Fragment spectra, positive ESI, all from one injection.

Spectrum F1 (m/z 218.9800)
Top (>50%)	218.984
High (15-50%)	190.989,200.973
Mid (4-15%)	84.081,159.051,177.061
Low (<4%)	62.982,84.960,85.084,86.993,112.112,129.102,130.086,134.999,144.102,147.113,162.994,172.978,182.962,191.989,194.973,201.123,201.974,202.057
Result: No annotation. Retention 0.2 min.

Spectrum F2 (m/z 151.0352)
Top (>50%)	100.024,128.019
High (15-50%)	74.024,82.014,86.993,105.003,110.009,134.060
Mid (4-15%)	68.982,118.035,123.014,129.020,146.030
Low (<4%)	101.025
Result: Probably not a sample metabolite as such: magnesium adduct ion, MgC5H7N2O2+. Retention 0.2 min.

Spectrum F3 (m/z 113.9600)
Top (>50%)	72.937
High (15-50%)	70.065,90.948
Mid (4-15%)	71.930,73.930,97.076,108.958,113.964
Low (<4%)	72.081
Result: Reads as inorganic or metal-containing ion. Retention 0.2 min.

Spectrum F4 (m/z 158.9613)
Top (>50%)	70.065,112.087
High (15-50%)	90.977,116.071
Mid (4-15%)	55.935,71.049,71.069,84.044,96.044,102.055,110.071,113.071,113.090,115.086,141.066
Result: Probably not a sample metabolite as such: iron adduct ion, FeC3H5NO3+. This scan alone may not settle the call. Retention 0.2 min.

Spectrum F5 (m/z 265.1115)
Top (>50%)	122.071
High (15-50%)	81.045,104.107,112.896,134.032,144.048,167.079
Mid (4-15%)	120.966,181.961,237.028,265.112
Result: The ion is C12H17N4OS+. Class: Diazines. This scan alone may not settle the call. Retention 0.2 min.
Fragment ions: 265.112 C12H17N4OS+ (precursor) | 144.048 C6H10NOS+ | 122.071 C6H8N3+ | 81.045 C4H5N2+

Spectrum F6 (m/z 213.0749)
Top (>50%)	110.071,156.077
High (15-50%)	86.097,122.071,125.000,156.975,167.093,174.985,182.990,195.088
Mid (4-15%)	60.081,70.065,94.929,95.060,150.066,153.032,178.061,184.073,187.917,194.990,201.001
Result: Tentatively Arginine, NC(N)=NCCCC(N)C(=O)O or a related isomer (C6H14N4O2, [M+K]+). This scan alone may not settle the call. Retention 0.3 min.
Fragment ions: 156.077 C6H10N3O2+ | 125.000 C4H6KO2+ | 122.071 C6H8N3+ | 110.071 C5H8N3+ | 95.060 C5H7N2+ | 86.097 C5H12N+ | 70.065 C4H8N+ | 60.081 C3H10N+
Possible structures for C6H14N4O2 [M+K]+ (probability): Arginine, NC(N)=NCCCC(N)C(=O)O 0.30 | none of these 0.70

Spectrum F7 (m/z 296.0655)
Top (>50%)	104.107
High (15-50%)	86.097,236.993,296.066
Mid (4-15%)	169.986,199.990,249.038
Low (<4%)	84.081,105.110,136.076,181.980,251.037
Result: [M+K]+ of C8H20NO6P, probably Glycero-3-phosphocholine, C[N+](C)(C)CCOP(=O)([O-])OCC(O)CO. Another ion of the same compound would help confirm this. Retention 0.3 min.
Fragment ions: 296.066 C8H20KNO6P+ (precursor) | 236.993 C5H11KO6P+ | 104.107 C5H14NO+ choline | 86.097 C5H12N+

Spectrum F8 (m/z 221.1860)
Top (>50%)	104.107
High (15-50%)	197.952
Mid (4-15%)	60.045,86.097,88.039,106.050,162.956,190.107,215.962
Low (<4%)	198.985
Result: Low-mass fragments fit 106.050 C3H8NO3+, 104.107 C5H14NO+, 86.097 C5H12N+, 60.045 C2H6NO+. Ranked ion formulas (unconfirmed): C10H25N2O3+ (53% of fragment height). Retention 0.3 min.

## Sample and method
Species: Mus musculus
Mass spectrometer: Q Exactive
Preparation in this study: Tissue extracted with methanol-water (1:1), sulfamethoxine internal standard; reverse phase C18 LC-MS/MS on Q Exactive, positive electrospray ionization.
Sample: sex: female; method: C18 reverse phase, positive ESI, Q Exactive; material: kidney; extract: methanol-water (1:1)
Data set: ABX 3D Mouse Plates 17-21
Keywords: Antibiotics, mouse models
Repository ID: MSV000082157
